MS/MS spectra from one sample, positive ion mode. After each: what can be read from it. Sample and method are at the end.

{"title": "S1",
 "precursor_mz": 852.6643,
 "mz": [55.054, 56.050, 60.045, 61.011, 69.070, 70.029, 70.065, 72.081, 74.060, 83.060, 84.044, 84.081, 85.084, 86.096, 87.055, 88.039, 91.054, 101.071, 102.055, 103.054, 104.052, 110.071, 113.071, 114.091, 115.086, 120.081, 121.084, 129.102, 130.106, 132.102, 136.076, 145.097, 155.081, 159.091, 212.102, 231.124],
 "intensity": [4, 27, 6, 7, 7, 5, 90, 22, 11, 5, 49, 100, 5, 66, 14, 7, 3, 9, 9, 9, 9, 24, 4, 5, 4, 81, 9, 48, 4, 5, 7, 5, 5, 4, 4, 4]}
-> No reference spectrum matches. Formula: undetermined. Low-mass fragments fit 145.097 C6H13N2O2+, 136.076 C8H10NO+, 132.102 C6H14NO2+, 120.081 C8H10N+, 110.071 C5H8N3+, 103.054 C8H7+, 102.055 C4H8NO2+, 101.071 C4H9N2O+, 88.039 C3H6NO2+, 87.055 C3H7N2O+, 86.096 C5H12N+, 84.081 C5H10N+, 84.044 C4H6NO+, 83.060 C4H7N2+, 74.060 C3H8NO+, 72.081 C4H10N+, 70.065 C4H8N+, 70.029 C3H4NO+, 69.070 C5H9+, 60.045 C2H6NO+, 56.050 C3H6N+. Often a marker: 120.081 (phenylalanine immonium), 110.071 (histidine immonium), 86.096 (leucine or isoleucine immonium); isomers are possible. RT 4.6 min.

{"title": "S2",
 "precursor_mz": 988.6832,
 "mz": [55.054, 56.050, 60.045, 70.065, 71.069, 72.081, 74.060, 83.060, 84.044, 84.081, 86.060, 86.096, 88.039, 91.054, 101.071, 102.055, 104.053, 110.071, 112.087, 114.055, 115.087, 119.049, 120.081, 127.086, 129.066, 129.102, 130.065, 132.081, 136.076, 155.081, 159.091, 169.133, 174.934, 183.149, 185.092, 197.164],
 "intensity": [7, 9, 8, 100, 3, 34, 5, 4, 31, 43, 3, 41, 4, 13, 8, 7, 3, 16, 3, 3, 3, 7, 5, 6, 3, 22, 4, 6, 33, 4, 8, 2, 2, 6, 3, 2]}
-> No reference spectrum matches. Formula: undetermined. Low-mass fragments fit 159.091 C10H11N2+, 136.076 C8H10NO+, 132.081 C9H10N+, 127.086 C6H11N2O+, 110.071 C5H8N3+, 102.055 C4H8NO2+, 101.071 C4H9N2O+, 91.054 C7H7+, 86.096 C5H12N+, 84.081 C5H10N+, 84.044 C4H6NO+, 72.081 C4H10N+, 70.065 C4H8N+, 60.045 C2H6NO+, 56.050 C3H6N+, 55.054 C4H7+. Often a marker: 136.076 (tyrosine immonium), 110.071 (histidine immonium), 86.096 (leucine or isoleucine immonium); isomers are possible. RT 4.6 min.

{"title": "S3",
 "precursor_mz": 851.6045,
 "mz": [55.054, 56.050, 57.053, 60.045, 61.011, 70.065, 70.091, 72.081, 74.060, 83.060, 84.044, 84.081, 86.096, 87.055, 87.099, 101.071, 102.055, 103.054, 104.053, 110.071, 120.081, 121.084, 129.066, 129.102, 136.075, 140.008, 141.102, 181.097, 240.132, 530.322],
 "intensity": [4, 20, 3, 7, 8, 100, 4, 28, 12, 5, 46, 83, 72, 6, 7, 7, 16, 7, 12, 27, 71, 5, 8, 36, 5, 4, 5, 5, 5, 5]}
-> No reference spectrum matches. Formula: undetermined. Low-mass fragments fit 136.075 C8H10NO+, 129.066 C5H9N2O2+, 120.081 C8H10N+, 110.071 C5H8N3+, 103.054 C8H7+, 102.055 C4H8NO2+, 101.071 C4H9N2O+, 87.055 C3H7N2O+, 86.096 C5H12N+, 84.081 C5H10N+, 84.044 C4H6NO+, 83.060 C4H7N2+, 74.060 C3H8NO+, 72.081 C4H10N+, 70.065 C4H8N+, 60.045 C2H6NO+, 56.050 C3H6N+. Often a marker: 120.081 (phenylalanine immonium), 110.071 (histidine immonium), 86.096 (leucine or isoleucine immonium); isomers are possible. RT 4.6 min.

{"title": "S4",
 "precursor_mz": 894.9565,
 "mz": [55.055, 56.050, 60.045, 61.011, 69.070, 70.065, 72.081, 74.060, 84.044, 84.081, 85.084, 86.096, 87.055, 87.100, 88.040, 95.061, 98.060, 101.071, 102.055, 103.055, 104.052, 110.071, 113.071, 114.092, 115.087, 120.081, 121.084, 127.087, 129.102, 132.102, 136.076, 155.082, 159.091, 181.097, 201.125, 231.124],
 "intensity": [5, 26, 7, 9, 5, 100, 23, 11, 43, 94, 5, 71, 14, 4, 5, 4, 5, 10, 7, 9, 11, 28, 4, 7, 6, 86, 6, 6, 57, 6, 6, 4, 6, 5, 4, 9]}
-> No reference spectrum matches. Formula: undetermined. Low-mass fragments fit 159.091 C10H11N2+, 136.076 C8H10NO+, 132.102 C6H14NO2+, 127.087 C6H11N2O+, 120.081 C8H10N+, 115.087 C5H11N2O+, 114.092 C6H12NO+, 110.071 C5H8N3+, 103.055 C8H7+, 102.055 C4H8NO2+, 101.071 C4H9N2O+, 88.040 C3H6NO2+, 87.055 C3H7N2O+, 86.096 C5H12N+, 84.081 C5H10N+, 84.044 C4H6NO+, 74.060 C3H8NO+, 72.081 C4H10N+, 70.065 C4H8N+, 69.070 C5H9+, 60.045 C2H6NO+, 56.050 C3H6N+, 55.055 C4H7+. Often a marker: 120.081 (phenylalanine immonium), 110.071 (histidine immonium), 86.096 (leucine or isoleucine immonium); isomers are possible. RT 4.7 min.

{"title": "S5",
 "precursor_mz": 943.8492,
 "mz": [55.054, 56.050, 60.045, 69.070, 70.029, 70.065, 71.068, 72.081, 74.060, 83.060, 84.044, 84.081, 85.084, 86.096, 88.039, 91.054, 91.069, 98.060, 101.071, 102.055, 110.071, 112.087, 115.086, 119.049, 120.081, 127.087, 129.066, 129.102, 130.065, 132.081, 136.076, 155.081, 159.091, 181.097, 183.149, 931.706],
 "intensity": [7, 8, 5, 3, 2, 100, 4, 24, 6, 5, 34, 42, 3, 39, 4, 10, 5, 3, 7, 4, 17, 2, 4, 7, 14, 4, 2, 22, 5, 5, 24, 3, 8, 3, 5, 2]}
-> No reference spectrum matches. Formula: undetermined. Low-mass fragments fit 136.076 C8H10NO+, 120.081 C8H10N+, 110.071 C5H8N3+, 101.071 C4H9N2O+, 91.054 C7H7+, 86.096 C5H12N+, 84.081 C5H10N+, 84.044 C4H6NO+, 83.060 C4H7N2+, 74.060 C3H8NO+, 72.081 C4H10N+, 70.065 C4H8N+, 56.050 C3H6N+, 55.054 C4H7+. Often a marker: 136.076 (tyrosine immonium), 110.071 (histidine immonium), 86.096 (leucine or isoleucine immonium); isomers are possible. RT 4.7 min.

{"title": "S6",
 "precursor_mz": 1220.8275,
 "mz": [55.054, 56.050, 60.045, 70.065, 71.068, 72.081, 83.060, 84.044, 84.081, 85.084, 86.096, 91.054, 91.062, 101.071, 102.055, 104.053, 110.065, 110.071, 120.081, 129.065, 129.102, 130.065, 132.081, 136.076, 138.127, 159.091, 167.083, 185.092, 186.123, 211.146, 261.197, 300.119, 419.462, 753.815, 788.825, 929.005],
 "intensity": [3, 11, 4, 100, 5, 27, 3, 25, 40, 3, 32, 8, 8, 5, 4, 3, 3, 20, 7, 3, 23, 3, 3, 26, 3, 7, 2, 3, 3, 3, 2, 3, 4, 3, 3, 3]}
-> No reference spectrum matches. Formula: undetermined. Low-mass fragments fit 159.091 C10H11N2+, 136.076 C8H10NO+, 120.081 C8H10N+, 110.071 C5H8N3+, 101.071 C4H9N2O+, 91.054 C7H7+, 86.096 C5H12N+, 84.081 C5H10N+, 84.044 C4H6NO+, 72.081 C4H10N+, 70.065 C4H8N+, 56.050 C3H6N+. Often a marker: 136.076 (tyrosine immonium), 110.071 (histidine immonium), 86.096 (leucine or isoleucine immonium); isomers are possible. RT 4.7 min.

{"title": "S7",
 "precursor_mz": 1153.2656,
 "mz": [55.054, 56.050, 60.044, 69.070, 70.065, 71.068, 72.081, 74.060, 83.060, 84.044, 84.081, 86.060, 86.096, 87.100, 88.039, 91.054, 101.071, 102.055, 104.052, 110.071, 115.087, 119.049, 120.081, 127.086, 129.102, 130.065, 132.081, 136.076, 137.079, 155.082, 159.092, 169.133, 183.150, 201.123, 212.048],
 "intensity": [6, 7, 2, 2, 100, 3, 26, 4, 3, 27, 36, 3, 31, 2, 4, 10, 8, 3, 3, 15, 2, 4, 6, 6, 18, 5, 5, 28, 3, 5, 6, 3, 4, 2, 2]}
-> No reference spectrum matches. Formula: undetermined. Low-mass fragments fit 159.092 C10H11N2+, 136.076 C8H10NO+, 130.065 C9H8N+, 127.086 C6H11N2O+, 120.081 C8H10N+, 110.071 C5H8N3+, 101.071 C4H9N2O+, 91.054 C7H7+, 86.096 C5H12N+, 84.081 C5H10N+, 84.044 C4H6NO+, 72.081 C4H10N+, 70.065 C4H8N+, 56.050 C3H6N+, 55.054 C4H7+. Often a marker: 136.076 (tyrosine immonium), 110.071 (histidine immonium), 86.096 (leucine or isoleucine immonium); isomers are possible. RT 4.7 min.

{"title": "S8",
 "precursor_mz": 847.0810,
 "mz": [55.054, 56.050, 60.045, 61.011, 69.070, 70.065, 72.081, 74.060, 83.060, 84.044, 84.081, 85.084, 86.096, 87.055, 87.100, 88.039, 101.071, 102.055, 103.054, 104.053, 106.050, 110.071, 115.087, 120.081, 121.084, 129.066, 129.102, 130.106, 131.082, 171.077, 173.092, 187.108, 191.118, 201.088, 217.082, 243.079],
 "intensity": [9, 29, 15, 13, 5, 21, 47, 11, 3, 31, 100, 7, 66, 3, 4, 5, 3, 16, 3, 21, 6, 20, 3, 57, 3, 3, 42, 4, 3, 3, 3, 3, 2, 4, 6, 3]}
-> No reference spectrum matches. Formula: undetermined. Low-mass fragments fit 120.081 C8H10N+, 110.071 C5H8N3+, 106.050 C3H8NO3+, 102.055 C4H8NO2+, 88.039 C3H6NO2+, 86.096 C5H12N+, 84.081 C5H10N+, 84.044 C4H6NO+, 74.060 C3H8NO+, 72.081 C4H10N+, 70.065 C4H8N+, 69.070 C5H9+, 60.045 C2H6NO+, 56.050 C3H6N+, 55.054 C4H7+. Often a marker: 120.081 (phenylalanine immonium), 110.071 (histidine immonium), 86.096 (leucine or isoleucine immonium); isomers are possible. RT 4.7 min.

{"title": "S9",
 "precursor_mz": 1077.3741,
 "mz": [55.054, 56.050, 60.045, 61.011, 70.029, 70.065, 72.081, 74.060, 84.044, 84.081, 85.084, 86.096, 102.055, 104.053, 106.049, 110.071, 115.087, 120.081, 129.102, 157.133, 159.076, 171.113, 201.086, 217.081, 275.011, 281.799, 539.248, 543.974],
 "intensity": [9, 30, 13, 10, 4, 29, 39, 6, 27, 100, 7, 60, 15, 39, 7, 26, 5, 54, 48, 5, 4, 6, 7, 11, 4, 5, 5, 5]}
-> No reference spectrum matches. Formula: undetermined. Low-mass fragments fit 171.113 C8H15N2O2+, 157.133 C8H17N2O+, 120.081 C8H10N+, 115.087 C5H11N2O+, 110.071 C5H8N3+, 106.049 C3H8NO3+, 102.055 C4H8NO2+, 86.096 C5H12N+, 84.081 C5H10N+, 84.044 C4H6NO+, 74.060 C3H8NO+, 72.081 C4H10N+, 70.065 C4H8N+, 60.045 C2H6NO+, 56.050 C3H6N+, 55.054 C4H7+. Often a marker: 120.081 (phenylalanine immonium), 110.071 (histidine immonium), 86.096 (leucine or isoleucine immonium); isomers are possible. RT 4.7 min.

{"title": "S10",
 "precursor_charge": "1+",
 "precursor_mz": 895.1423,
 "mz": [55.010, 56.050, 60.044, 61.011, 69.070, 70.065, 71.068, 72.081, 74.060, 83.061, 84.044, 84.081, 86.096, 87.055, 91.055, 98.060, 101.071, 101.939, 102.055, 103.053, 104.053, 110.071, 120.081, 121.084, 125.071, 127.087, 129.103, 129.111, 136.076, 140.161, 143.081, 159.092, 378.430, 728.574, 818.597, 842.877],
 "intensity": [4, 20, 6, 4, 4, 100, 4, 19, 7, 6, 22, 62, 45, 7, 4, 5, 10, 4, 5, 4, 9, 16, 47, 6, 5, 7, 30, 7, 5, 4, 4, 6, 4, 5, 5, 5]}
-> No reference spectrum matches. Formula: undetermined. Low-mass fragments fit 159.092 C10H11N2+, 120.081 C8H10N+, 110.071 C5H8N3+, 102.055 C4H8NO2+, 101.071 C4H9N2O+, 87.055 C3H7N2O+, 86.096 C5H12N+, 84.081 C5H10N+, 84.044 C4H6NO+, 83.061 C4H7N2+, 74.060 C3H8NO+, 72.081 C4H10N+, 70.065 C4H8N+, 60.044 C2H6NO+, 56.050 C3H6N+. Often a marker: 120.081 (phenylalanine immonium), 110.071 (histidine immonium), 86.096 (leucine or isoleucine immonium); isomers are possible. RT 4.7 min.

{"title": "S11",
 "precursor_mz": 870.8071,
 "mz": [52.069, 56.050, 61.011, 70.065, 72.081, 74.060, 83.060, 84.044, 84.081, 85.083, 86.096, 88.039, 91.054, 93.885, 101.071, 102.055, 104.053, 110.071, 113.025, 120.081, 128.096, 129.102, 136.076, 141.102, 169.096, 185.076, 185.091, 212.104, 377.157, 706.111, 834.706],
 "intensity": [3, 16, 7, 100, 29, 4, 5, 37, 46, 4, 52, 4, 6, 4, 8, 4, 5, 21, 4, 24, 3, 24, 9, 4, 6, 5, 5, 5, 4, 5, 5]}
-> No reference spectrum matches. Formula: undetermined. Low-mass fragments fit 136.076 C8H10NO+, 120.081 C8H10N+, 110.071 C5H8N3+, 101.071 C4H9N2O+, 91.054 C7H7+, 86.096 C5H12N+, 84.081 C5H10N+, 84.044 C4H6NO+, 83.060 C4H7N2+, 72.081 C4H10N+, 70.065 C4H8N+, 56.050 C3H6N+. Often a marker: 120.081 (phenylalanine immonium), 110.071 (histidine immonium), 86.096 (leucine or isoleucine immonium); isomers are possible. RT 4.8 min.

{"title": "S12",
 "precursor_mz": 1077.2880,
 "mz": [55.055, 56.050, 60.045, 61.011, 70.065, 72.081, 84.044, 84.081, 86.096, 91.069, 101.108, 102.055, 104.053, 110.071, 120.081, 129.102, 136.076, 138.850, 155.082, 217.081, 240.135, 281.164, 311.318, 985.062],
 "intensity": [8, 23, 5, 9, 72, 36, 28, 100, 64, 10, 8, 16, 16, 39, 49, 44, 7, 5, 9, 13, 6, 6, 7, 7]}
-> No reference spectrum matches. Formula: undetermined. Low-mass fragments fit 155.082 C7H11N2O2+, 136.076 C8H10NO+, 120.081 C8H10N+, 110.071 C5H8N3+, 102.055 C4H8NO2+, 101.108 C5H13N2+, 86.096 C5H12N+, 84.081 C5H10N+, 84.044 C4H6NO+, 72.081 C4H10N+, 70.065 C4H8N+, 60.045 C2H6NO+, 56.050 C3H6N+, 55.055 C4H7+. Often a marker: 120.081 (phenylalanine immonium), 110.071 (histidine immonium), 86.096 (leucine or isoleucine immonium); isomers are possible. RT 4.8 min.

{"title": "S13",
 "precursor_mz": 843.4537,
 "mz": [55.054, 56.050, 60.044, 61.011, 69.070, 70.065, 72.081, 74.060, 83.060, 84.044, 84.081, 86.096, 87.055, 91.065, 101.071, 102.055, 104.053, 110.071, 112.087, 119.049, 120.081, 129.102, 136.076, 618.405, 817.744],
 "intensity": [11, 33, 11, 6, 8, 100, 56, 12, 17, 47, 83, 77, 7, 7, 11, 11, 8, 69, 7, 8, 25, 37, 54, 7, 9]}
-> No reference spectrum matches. Formula: undetermined. Low-mass fragments fit 136.076 C8H10NO+, 120.081 C8H10N+, 110.071 C5H8N3+, 102.055 C4H8NO2+, 101.071 C4H9N2O+, 87.055 C3H7N2O+, 86.096 C5H12N+, 84.081 C5H10N+, 84.044 C4H6NO+, 83.060 C4H7N2+, 74.060 C3H8NO+, 72.081 C4H10N+, 70.065 C4H8N+, 69.070 C5H9+, 60.044 C2H6NO+, 56.050 C3H6N+, 55.054 C4H7+. Often a marker: 136.076 (tyrosine immonium), 120.081 (phenylalanine immonium), 110.071 (histidine immonium); isomers are possible. RT 4.8 min.

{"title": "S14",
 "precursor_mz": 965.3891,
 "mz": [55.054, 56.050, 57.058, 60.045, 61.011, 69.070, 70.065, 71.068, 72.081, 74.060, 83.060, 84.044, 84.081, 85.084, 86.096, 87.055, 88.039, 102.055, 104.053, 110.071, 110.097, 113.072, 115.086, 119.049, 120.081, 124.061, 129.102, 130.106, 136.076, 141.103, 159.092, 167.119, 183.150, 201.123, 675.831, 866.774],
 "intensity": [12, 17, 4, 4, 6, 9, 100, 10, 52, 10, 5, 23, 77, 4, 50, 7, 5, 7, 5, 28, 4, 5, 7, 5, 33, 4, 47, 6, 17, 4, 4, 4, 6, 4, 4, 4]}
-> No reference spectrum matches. Formula: undetermined. Low-mass fragments fit 136.076 C8H10NO+, 120.081 C8H10N+, 115.086 C5H11N2O+, 110.071 C5H8N3+, 102.055 C4H8NO2+, 88.039 C3H6NO2+, 87.055 C3H7N2O+, 86.096 C5H12N+, 84.081 C5H10N+, 84.044 C4H6NO+, 74.060 C3H8NO+, 72.081 C4H10N+, 70.065 C4H8N+, 69.070 C5H9+, 56.050 C3H6N+, 55.054 C4H7+. Often a marker: 136.076 (tyrosine immonium), 120.081 (phenylalanine immonium), 110.071 (histidine immonium); isomers are possible. RT 4.8 min.

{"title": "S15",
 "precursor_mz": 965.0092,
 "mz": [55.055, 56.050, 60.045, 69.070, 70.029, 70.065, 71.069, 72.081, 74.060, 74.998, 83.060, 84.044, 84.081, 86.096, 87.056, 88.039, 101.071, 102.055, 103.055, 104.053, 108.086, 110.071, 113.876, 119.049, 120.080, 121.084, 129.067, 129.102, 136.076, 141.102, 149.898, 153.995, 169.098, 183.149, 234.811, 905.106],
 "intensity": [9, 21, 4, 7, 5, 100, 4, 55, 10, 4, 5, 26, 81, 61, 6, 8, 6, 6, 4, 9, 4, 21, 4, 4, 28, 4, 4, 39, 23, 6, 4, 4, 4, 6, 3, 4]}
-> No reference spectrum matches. Formula: undetermined. Low-mass fragments fit 141.102 C7H13N2O+, 136.076 C8H10NO+, 120.080 C8H10N+, 110.071 C5H8N3+, 102.055 C4H8NO2+, 101.071 C4H9N2O+, 88.039 C3H6NO2+, 87.056 C3H7N2O+, 86.096 C5H12N+, 84.081 C5H10N+, 84.044 C4H6NO+, 74.060 C3H8NO+, 72.081 C4H10N+, 70.065 C4H8N+, 70.029 C3H4NO+, 69.070 C5H9+, 56.050 C3H6N+, 55.055 C4H7+. Often a marker: 136.076 (tyrosine immonium), 120.080 (phenylalanine immonium), 110.071 (histidine immonium); isomers are possible. RT 4.8 min.

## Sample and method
Source: Mus musculus
Instrument: Q Exactive
This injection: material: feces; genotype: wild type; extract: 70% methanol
Project: BAAT knockout mouse metabolome
